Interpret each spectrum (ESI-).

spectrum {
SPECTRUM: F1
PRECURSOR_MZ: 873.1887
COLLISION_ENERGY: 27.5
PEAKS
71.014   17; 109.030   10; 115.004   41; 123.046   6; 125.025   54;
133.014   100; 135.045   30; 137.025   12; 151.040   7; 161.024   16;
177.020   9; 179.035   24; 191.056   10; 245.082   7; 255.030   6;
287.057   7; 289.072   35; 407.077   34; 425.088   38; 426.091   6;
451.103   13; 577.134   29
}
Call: Low-mass fragments fit 125.025 C6H5O3-, 123.046 C7H7O2-, 115.004 C4H3O4-, 109.030 C6H5O2-, 71.014 C3H3O2-. Formula: undetermined. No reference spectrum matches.

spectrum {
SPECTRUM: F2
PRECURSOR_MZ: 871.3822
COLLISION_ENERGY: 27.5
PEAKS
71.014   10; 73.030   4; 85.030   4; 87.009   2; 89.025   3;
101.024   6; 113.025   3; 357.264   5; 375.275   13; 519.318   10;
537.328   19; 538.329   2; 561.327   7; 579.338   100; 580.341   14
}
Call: Low-mass fragments fit 101.024 C4H5O3-, 71.014 C3H3O2-. Formula: undetermined. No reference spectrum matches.

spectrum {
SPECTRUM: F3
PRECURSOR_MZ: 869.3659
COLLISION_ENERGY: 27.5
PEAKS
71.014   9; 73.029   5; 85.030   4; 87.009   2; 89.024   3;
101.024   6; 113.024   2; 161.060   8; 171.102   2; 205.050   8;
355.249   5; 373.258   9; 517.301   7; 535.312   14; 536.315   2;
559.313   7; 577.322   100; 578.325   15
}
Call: Low-mass fragments fit 101.024 C4H5O3-, 71.014 C3H3O2-. Formula: undetermined. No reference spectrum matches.

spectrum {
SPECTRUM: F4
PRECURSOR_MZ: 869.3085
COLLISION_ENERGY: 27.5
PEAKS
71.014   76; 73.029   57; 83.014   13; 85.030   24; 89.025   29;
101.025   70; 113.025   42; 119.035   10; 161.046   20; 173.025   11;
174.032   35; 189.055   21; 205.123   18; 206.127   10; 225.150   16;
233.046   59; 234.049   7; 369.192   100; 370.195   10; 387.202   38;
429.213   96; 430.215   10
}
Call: Low-mass fragments fit 161.046 C6H9O5-, 119.035 C4H7O4-, 113.025 C5H5O3-, 101.025 C4H5O3-, 89.025 C3H5O3-, 85.030 C4H5O2-, 83.014 C4H3O2-, 73.029 C3H5O2-, 71.014 C3H3O2-. Formula: undetermined. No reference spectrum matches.

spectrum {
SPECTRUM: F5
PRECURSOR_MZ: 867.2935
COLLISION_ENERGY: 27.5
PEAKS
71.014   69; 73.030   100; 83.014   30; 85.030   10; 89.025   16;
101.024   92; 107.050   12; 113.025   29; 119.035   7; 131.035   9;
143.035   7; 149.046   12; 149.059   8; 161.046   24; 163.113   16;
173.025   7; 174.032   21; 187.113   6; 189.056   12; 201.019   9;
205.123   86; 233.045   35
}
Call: Best ion formula, uncertain: C40H51O21-. (p = 0.59).
Assigned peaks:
- 71.014: C3H3O2-
- 73.030: C3H5O2-
- 83.014: C4H3O2-
- 85.030: C4H5O2-
- 89.025: C3H5O3-
- 101.024: C4H5O3-
- 107.050: C7H7O-
- 113.025: C5H5O3-
- 119.035: C4H7O4-
- 131.035: C5H7O4-
- 143.035: C6H7O4-
- 149.046: C5H9O5-
- 161.046: C6H9O5-
- 163.113: C11H15O-
- 174.032: C10H6O3-•
- 187.113: C13H15O-
- 189.056: C11H9O3-
- 205.123: C13H17O2-
- 233.045: C12H9O5-

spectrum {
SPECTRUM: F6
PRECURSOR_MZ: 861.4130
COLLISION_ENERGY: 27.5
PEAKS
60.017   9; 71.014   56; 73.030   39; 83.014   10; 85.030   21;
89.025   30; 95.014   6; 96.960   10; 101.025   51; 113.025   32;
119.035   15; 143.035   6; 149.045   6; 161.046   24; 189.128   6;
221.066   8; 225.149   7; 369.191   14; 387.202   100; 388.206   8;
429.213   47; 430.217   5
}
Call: Low-mass fragments fit 119.035 C4H7O4-, 113.025 C5H5O3-, 101.025 C4H5O3-, 95.014 C5H3O2-, 89.025 C3H5O3-, 85.030 C4H5O2-, 83.014 C4H3O2-, 73.030 C3H5O2-, 71.014 C3H3O2-. Formula: undetermined. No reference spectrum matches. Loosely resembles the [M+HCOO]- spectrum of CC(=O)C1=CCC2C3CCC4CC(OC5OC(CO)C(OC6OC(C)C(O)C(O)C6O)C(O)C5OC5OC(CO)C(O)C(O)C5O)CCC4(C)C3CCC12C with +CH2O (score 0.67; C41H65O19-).

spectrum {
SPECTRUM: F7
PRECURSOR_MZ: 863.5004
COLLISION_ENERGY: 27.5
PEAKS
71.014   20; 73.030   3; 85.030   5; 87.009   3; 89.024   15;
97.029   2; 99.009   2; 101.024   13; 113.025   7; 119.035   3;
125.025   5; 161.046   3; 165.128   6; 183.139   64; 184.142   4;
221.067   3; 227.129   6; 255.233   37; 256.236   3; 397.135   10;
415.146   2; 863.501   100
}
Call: Likely formula C43H76O17 ([M-H]-, ion C43H75O17-). (p = 0.74).
Assigned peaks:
- 71.014: C3H3O2-
- 73.030: C3H5O2-
- 85.030: C4H5O2-
- 87.009: C3H3O3-
- 89.024: C3H5O3-
- 101.024: C4H5O3-
- 113.025: C5H5O3-
- 119.035: C4H7O4-
- 125.025: C6H5O3-
- 161.046: C6H9O5-
- 165.128: C11H17O-
- 183.139: C11H19O2-
- 221.067: C8H13O7-
- 227.129: C12H19O4-
- 255.233: C16H31O2-
- 397.135: C15H25O12-
- 863.501: C43H75O17- (precursor)

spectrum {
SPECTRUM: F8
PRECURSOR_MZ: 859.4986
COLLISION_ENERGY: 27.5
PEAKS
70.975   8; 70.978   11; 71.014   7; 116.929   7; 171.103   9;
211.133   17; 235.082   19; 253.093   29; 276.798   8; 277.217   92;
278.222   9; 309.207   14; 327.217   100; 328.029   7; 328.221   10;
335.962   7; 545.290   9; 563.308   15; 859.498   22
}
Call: Low-mass fragments fit 171.103 C9H15O3-, 71.014 C3H3O2-. Formula: undetermined. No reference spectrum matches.

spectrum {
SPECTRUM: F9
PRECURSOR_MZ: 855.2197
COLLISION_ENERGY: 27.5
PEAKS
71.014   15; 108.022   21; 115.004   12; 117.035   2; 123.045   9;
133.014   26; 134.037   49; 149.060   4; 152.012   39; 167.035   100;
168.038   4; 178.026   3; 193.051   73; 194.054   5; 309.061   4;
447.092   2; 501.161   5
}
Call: Low-mass fragments fit 123.045 C7H7O2-, 115.004 C4H3O4-, 71.014 C3H3O2-. Formula: undetermined. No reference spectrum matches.

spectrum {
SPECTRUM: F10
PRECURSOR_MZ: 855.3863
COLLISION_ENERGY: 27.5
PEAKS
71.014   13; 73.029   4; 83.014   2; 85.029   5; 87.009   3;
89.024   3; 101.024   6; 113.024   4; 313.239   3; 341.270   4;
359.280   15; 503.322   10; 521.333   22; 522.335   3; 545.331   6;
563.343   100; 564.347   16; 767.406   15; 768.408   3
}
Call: Low-mass fragments fit 101.024 C4H5O3-, 85.029 C4H5O2-, 71.014 C3H3O2-. Formula: undetermined. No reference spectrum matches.

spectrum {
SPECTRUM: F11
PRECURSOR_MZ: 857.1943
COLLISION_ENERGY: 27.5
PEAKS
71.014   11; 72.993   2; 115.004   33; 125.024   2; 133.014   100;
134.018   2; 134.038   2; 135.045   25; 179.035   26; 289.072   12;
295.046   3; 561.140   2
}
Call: Low-mass fragments fit 115.004 C4H3O4-, 71.014 C3H3O2-. Formula: undetermined. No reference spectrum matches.

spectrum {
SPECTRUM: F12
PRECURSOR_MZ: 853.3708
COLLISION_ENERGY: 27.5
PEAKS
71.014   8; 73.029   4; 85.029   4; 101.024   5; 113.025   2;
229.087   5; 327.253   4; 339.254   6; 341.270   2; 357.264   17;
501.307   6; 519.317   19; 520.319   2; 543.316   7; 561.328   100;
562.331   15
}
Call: Best ion formula, uncertain: C38H61O21-. (p = 0.51).
Assigned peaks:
- 71.014: C3H3O2-
- 73.029: C3H5O2-
- 101.024: C4H5O3-
- 229.087: C14H13O3-
- 357.264: C20H37O5-
- 501.307: C26H45O9-
- 519.317: C26H47O10-
- 561.328: C28H49O11-

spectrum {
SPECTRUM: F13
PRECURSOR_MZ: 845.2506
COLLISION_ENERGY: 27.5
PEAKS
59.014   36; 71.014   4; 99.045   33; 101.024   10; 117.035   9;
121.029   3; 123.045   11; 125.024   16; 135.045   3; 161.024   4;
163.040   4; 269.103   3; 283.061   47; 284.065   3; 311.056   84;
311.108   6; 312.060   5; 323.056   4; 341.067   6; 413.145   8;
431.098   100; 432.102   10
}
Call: Best ion formula, uncertain: C40H45O20-. (p = 0.63).
Assigned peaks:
- 59.014: C2H3O2-
- 99.045: C5H7O2-
- 101.024: C4H5O3-
- 117.035: C8H5O-
- 123.045: C7H7O2-
- 125.024: C6H5O3-
- 283.061: C16H11O5-
- 311.056: C17H11O6-
- 311.108: C22H15O2-
- 341.067: C18H13O7-
- 413.145: C19H25O10-
- 431.098: C21H19O10-

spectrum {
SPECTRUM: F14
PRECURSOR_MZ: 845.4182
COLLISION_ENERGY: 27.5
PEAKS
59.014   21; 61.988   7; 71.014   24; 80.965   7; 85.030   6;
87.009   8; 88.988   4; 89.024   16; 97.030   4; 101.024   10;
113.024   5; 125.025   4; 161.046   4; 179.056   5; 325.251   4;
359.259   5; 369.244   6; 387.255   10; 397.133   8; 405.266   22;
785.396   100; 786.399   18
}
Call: Low-mass fragments fit 101.024 C4H5O3-, 89.024 C3H5O3-, 87.009 C3H3O3-, 85.030 C4H5O2-, 71.014 C3H3O2-, 59.014 C2H3O2-. Formula: undetermined. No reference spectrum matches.

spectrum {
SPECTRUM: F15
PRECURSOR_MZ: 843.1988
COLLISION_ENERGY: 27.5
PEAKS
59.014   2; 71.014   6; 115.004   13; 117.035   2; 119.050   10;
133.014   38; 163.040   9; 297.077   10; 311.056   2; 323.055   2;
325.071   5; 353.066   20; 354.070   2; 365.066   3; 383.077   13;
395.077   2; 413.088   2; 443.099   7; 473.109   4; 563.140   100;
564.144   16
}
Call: Likely formula C39H40O21 ([M-H]-, ion C39H39O21-). (p = 0.78).
Assigned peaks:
- 71.014: C3H3O2-
- 115.004: C4H3O4-
- 119.050: C8H7O-
- 133.014: C4H5O5-
- 163.040: C9H7O3-
- 297.077: C17H13O5-
- 353.066: C19H13O7-
- 383.077: C20H15O8-
- 443.099: C22H19O10-
- 473.109: C23H21O11-
- 563.140: C26H27O14-

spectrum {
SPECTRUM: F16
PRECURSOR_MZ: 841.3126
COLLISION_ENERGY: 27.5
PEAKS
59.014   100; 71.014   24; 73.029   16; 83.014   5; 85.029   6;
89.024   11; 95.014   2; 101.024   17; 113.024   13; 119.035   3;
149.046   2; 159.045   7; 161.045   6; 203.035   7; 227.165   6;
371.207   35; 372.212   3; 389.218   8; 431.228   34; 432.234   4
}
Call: Best ion formula, uncertain: C39H53O20-. (p = 0.61).
Assigned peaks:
- 59.014: C2H3O2-
- 71.014: C3H3O2-
- 73.029: C3H5O2-
- 83.014: C4H3O2-
- 85.029: C4H5O2-
- 89.024: C3H5O3-
- 101.024: C4H5O3-
- 113.024: C5H5O3-
- 159.045: C10H7O2-
- 161.045: C6H9O5-
- 203.035: C11H7O4-
- 227.165: C13H23O3-
- 389.218: C19H33O8-

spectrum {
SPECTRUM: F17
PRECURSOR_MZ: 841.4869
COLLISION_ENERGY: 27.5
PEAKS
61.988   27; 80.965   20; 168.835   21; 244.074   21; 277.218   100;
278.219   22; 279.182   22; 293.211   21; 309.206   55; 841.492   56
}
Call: Best ion formula, uncertain: C44H74O13P-.

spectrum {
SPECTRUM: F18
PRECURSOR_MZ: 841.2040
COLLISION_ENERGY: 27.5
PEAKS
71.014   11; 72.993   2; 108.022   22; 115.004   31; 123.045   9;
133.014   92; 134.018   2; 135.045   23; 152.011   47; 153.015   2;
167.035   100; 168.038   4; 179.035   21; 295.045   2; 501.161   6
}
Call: Low-mass fragments fit 123.045 C7H7O2-, 115.004 C4H3O4-, 71.014 C3H3O2-. Formula: undetermined. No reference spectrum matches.

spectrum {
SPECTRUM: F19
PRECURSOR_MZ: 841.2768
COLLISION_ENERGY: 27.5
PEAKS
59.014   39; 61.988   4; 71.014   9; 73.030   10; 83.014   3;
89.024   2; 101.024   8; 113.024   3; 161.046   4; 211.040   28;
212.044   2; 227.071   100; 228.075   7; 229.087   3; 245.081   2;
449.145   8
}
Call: Low-mass fragments fit 101.024 C4H5O3-, 73.030 C3H5O2-, 71.014 C3H3O2-, 59.014 C2H3O2-. Formula: undetermined. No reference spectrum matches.

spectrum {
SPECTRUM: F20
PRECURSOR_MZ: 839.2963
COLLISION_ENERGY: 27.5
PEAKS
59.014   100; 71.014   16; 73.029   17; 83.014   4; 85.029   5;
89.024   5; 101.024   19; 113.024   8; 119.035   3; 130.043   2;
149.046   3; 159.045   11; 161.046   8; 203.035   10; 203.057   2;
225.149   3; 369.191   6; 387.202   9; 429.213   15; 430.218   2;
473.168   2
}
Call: Low-mass fragments fit 113.024 C5H5O3-, 101.024 C4H5O3-, 73.029 C3H5O2-, 71.014 C3H3O2-, 59.014 C2H3O2-. Formula: undetermined. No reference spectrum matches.

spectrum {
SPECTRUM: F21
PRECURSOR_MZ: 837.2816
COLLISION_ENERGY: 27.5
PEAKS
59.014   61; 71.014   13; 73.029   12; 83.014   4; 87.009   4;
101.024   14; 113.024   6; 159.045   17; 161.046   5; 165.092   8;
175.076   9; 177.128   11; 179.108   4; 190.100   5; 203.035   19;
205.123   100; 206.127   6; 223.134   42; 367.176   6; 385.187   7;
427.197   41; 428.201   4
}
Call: Low-mass fragments fit 113.024 C5H5O3-, 101.024 C4H5O3-, 73.029 C3H5O2-, 71.014 C3H3O2-, 59.014 C2H3O2-. Formula: undetermined. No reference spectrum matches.

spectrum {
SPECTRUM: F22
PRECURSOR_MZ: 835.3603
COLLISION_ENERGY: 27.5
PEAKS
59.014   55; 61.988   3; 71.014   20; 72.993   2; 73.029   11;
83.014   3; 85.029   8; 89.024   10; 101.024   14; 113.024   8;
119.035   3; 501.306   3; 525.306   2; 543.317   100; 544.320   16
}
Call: Low-mass fragments fit 113.024 C5H5O3-, 101.024 C4H5O3-, 89.024 C3H5O3-, 85.029 C4H5O2-, 73.029 C3H5O2-, 71.014 C3H3O2-, 59.014 C2H3O2-. Formula: undetermined. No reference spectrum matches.

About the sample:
Source given for the study: Ficus carica
Acquired on: Q Exactive
Study: Reference metabolome of Ficus carica, several tissues, redundant spectra removed
